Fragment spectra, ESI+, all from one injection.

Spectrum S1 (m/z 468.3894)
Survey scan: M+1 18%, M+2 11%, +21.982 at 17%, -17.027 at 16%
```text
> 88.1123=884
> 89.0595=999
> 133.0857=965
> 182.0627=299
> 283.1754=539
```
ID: Best ion formula, uncertain: C24H54NO7+. Observed at 18.7 min. Collision energy 30.

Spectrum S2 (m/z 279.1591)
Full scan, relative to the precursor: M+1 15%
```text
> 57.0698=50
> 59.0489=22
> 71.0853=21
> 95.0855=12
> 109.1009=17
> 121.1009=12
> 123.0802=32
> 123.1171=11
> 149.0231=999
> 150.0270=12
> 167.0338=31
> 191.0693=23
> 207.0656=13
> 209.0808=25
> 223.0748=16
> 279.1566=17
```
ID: Tentatively MEHP, CCCCC(CC)COC(=O)c1ccccc1C(=O)O (C16H22O4, [M+H]+). Class: Benzene and substituted derivatives. Observed at 18.7 min. Collision energy 30.
Chance of each structure for C16H22O4 [M+H]+: MEHP, CCCCC(CC)COC(=O)c1ccccc1C(=O)O 65% | Octyl hydrogen phthalate, CCCCCCCCOC(=O)c1ccccc1C(=O)O 4% | something else 31%

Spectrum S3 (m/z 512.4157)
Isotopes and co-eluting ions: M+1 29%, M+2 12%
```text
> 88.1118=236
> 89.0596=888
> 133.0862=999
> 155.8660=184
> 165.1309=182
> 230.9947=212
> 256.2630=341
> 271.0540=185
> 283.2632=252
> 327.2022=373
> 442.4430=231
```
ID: Best ion formula, uncertain: C26H58NO8+. Class: Organooxygen compounds. Observed at 18.7 min. Collision energy 30.

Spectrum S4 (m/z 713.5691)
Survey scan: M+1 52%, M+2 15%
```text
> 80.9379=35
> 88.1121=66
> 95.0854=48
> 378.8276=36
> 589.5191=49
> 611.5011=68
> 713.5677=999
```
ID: Best ion formula, uncertain: C43H78NaO6+. Observed at 18.7 min. Collision energy 30.

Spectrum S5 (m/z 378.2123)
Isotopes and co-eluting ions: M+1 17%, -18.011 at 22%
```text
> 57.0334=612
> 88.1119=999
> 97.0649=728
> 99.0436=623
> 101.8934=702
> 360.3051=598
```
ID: Best ion formula, uncertain: C17H32NO8+. A better scan would help confirm this. Observed at 18.7 min. Collision energy 30.

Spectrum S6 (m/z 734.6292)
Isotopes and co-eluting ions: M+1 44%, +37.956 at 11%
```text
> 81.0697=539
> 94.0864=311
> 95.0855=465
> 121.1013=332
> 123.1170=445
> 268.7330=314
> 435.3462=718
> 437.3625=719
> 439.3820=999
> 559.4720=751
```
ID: Best ion formula, uncertain: C45H84NO6+. Observed at 18.7 min. Collision energy 30.

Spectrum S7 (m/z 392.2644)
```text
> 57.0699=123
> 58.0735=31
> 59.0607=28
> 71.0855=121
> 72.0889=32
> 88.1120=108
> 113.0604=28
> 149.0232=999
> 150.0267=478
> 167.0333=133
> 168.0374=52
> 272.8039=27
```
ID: Best ion formula, uncertain: C19H38NO7+. This ion alone may not settle the call. The spectrum may be mixed. Observed at 18.7 min. Collision energy 30.

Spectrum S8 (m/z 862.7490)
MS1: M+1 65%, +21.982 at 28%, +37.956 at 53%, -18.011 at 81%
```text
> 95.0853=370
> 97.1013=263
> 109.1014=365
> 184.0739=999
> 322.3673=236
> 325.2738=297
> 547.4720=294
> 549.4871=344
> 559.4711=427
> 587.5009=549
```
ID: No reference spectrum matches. No confident formula. By mass alone: 109.1014 C8H13+, 97.1013 C7H13+, 95.0853 C7H11+. Observed at 18.7 min. Collision energy 30.

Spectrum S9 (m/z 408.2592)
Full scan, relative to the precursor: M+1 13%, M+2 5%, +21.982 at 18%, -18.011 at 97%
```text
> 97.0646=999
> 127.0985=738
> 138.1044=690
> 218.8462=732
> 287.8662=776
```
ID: Best ion formula, uncertain: C19H38NO8+. A better scan would help confirm this. Observed at 18.7 min. Collision energy 30.

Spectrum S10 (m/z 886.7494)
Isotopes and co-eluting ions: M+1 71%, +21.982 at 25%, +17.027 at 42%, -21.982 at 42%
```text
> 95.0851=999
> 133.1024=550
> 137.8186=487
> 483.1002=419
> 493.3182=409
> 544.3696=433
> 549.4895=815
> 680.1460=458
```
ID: Best ion formula, uncertain: C55H100NO7+. Observed at 18.7 min. Collision energy 30.

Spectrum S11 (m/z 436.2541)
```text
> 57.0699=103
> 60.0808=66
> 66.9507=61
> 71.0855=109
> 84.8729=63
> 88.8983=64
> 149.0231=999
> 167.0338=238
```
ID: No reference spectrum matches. No confident formula. By mass alone: 71.0855 C5H11+, 60.0808 C3H10N+, 57.0699 C4H9+. The spectrum may be mixed. Observed at 18.7 min. Collision energy 30.

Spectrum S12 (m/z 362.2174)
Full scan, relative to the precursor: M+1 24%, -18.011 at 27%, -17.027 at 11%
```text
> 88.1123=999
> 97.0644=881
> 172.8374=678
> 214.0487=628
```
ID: Best ion formula, uncertain: C17H32NO7+. A better scan would help confirm this. Observed at 18.7 min. Collision energy 30.

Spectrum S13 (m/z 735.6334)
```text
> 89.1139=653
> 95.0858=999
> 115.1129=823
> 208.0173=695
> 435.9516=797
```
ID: Best ion formula, uncertain: C45H84NO6+. What was isolated is the M+1 isotope of that ion. Observed at 18.7 min. Collision energy 30.

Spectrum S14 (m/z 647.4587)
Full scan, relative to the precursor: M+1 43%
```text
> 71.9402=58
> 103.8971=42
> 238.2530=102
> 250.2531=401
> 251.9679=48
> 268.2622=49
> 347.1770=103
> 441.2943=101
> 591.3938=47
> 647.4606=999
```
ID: Best ion formula, uncertain: C42H64O3P+. A better scan would help confirm this. Observed at 18.7 min. Collision energy 30.

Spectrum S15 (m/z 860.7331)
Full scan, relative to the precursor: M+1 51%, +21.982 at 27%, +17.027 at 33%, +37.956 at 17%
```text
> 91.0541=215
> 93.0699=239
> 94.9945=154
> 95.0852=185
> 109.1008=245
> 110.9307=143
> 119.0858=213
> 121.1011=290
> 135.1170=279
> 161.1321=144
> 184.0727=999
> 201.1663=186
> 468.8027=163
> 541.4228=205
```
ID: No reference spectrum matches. No confident formula. By mass alone: 161.1321 C12H17+, 135.1170 C10H15+, 121.1011 C9H13+, 109.1008 C8H13+, 95.0852 C7H11+, 93.0699 C7H9+, 91.0541 C7H7+. Commonly read as 91.0541 (benzyl or tropylium), though other structures fit. Observed at 18.7 min. Collision energy 30.

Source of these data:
Source: Caenorhabditis elegans
Instrument: Thermo Orbitrap ID-X Tribrid
Study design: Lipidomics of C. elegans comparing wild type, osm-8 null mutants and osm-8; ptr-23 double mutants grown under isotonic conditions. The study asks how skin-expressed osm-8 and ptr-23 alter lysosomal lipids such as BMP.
Sample: material: whole worms (day 1 adults); method: positive mode lipidomics, C18; time: day 1 adult; medium: NGM plates with OP50, 51 mM NaCl; genotype: wild type
Data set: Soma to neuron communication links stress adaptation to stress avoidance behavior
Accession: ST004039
